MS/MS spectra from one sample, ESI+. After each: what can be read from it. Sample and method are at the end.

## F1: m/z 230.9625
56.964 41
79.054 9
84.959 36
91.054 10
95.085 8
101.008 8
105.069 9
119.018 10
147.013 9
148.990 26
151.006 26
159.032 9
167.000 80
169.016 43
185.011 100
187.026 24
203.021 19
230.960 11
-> Reads as calcium adduct ion (CaC6H7O5S+). RT 360 s.

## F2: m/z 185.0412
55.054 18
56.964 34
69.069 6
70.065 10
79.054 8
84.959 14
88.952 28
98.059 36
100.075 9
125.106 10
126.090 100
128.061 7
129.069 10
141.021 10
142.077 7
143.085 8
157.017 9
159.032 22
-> Small ions: 55.054 C4H7+. RT 374 s.

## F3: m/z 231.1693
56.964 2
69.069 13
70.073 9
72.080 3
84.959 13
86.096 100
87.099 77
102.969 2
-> [M+H]+ of C11H22N2O3; a weak lead is H-Ile-Val-OH, CCC(C)C(N)C(=O)NC(C(=O)O)C(C)C or something close to it. Likely class: Carboxylic acids and derivatives. RT 364 s.
Peak assignments: 69.069 C5H9+; 86.096 C5H12N+
Possible structures for C11H22N2O3 [M+H]+ (probability): 0.10 H-Ile-Val-OH, CCC(C)C(N)C(=O)NC(C(=O)O)C(C)C; 0.90 other

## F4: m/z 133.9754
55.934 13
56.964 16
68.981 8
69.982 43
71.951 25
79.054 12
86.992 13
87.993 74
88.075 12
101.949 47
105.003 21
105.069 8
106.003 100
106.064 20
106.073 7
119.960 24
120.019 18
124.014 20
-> Mass differences fit CH4O to 101.949. RT 361 s.

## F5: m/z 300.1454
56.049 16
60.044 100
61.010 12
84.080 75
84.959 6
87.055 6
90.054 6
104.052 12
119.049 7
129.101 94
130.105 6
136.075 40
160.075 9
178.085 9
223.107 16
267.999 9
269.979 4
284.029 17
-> Tentative formulas, best first: C14H23ClN3O2+, score 0.10. Small ions: 136.075 C8H10NO+, 129.101 C6H13N2O+, 90.054 C3H8NO2+, 87.055 C3H7N2O+, 84.080 C5H10N+, 60.044 C2H6NO+, 56.049 C3H6N+. RT 372 s.

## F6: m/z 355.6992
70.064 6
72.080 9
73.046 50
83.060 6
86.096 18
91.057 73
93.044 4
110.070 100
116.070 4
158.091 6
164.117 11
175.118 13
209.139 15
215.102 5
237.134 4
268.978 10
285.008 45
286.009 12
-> Small ions: 110.070 C5H8N3+, 86.096 C5H12N+, 83.060 C4H7N2+, 72.080 C4H10N+, 70.064 C4H8N+. RT 376 s.

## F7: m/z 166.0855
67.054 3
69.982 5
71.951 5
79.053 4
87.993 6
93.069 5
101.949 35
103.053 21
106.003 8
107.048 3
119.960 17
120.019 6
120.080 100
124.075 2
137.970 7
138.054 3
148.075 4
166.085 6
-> Tentatively Phenylalanine, NC(Cc1ccccc1)C(=O)O (C9H11NO2, [M+H]+). RT 374 s.
Peak assignments: 93.069 C7H9+ (C2H3NO2 lost); 103.053 C8H7+ (CH5NO2 lost); 120.080 C8H10N+ (CH2O2 lost); 166.085 C9H12NO2+ precursor
Possible structures for C9H11NO2 [M+H]+ (probability): 0.60 Phenylalanine, NC(Cc1ccccc1)C(=O)O; 0.40 other

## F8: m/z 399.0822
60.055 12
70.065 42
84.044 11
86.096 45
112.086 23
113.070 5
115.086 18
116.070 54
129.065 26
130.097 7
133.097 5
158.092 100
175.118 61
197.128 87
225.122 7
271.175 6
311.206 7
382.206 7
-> Small ions: 158.092 C6H12N3O2+, 130.097 C5H12N3O+, 129.065 C5H9N2O2+, 116.070 C5H10NO2+, 115.086 C5H11N2O+, 113.070 C5H9N2O+, 112.086 C5H10N3+, 86.096 C5H12N+, 84.044 C4H6NO+, 70.065 C4H8N+. RT 366 s.

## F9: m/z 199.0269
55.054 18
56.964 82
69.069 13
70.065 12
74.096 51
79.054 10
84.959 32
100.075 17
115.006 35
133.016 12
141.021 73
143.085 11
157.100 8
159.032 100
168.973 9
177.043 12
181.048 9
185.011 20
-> Reads as calcium adduct ion (CaC7H11O4+). RT 363 s.

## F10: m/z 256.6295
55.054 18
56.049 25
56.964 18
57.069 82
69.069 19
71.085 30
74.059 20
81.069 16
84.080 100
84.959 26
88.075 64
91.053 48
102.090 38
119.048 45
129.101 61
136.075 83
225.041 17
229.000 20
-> Small ions: 56.049 C3H6N+, 55.054 C4H7+. RT 365 s.

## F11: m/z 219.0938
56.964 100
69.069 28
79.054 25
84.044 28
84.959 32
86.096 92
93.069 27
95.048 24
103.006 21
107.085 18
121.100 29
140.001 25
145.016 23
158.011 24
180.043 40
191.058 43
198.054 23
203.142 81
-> Small ions: 107.085 C8H11+, 93.069 C7H9+, 79.054 C6H7+. RT 369 s.

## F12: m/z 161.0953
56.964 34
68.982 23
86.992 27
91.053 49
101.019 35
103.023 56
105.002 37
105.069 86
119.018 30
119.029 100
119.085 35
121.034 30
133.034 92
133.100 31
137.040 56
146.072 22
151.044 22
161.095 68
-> The ion is C11H13O+. A better scan would help confirm this. Much of the strong signal is not assigned to this ion. RT 363 s.

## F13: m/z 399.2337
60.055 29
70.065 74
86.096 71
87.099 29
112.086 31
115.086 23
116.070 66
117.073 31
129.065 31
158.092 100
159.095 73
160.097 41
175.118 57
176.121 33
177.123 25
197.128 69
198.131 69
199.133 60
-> [M+H]+ of C17H30N6O5; a weak lead is Pyroglutamylisoleucylarginine, CCC(C)C(NC(=O)C1CCC(=O)N1)C(=O)NC(CCCN=C(N)N)C(=O)O or something close to it. RT 368 s.
Peak assignments: 70.065 C4H8N+; 86.096 C5H12N+; 112.086 C5H10N3+; 115.086 C5H11N2O+; 116.070 C5H10NO2+; 129.065 C5H9N2O2+; 158.092 C6H12N3O2+; 160.097 C7H14NO3+; 175.118 C6H15N4O2+; 177.123 C7H17N2O3+; 197.128 C10H17N2O2+
Possible structures for C17H30N6O5 [M+H]+ (probability): 0.11 Pyroglutamylisoleucylarginine, CCC(C)C(NC(=O)C1CCC(=O)N1)C(=O)NC(CCCN=C(N)N)C(=O)O; 0.06 CC(C)CC(NC(=O)C1CCC(=O)N1)C(=O)NC(CCCN=C(N)N)C(=O)O; 0.83 other

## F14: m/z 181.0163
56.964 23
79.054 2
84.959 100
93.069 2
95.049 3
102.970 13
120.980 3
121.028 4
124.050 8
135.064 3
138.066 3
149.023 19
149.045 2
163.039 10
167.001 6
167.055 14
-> Reads as calcium adduct ion (CaC7H9O3+). RT 359 s.

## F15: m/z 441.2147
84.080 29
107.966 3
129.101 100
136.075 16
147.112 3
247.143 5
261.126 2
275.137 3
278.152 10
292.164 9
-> [M+H]+ of C20H32N4O5S; a weak lead is Tyr-Lys-Met, CSCCC(NC(=O)C(CCCCN)NC(=O)C(N)Cc1ccc(O)cc1)C(=O)O or something close to it. Likely class: Polypeptides. RT 376 s.
Peak assignments: 84.080 C5H10N+; 129.101 C6H13N2O+; 136.075 C8H10NO+; 247.143 C14H19N2O2+; 292.164 C15H22N3O3+
Possible structures for C20H32N4O5S [M+H]+ (probability): 0.64 Tyr-Lys-Met, CSCCC(NC(=O)C(CCCCN)NC(=O)C(N)Cc1ccc(O)cc1)C(=O)O; 0.36 other

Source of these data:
Source: Homo sapiens
Acquired on: Orbitrap Fusion Lumos
Study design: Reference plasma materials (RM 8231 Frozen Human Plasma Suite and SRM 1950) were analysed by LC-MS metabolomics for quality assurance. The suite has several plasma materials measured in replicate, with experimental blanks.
Group: suite 3 material B
Method: C18 HSS T3, positive mode
Material: plasma (NIST RM 8231 suite)
Extract: cold ethanol protein precipitation
Project: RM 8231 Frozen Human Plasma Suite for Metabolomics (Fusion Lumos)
Tags: metabolomics, reference material, plasma, high resolution, orbitrap, SRM
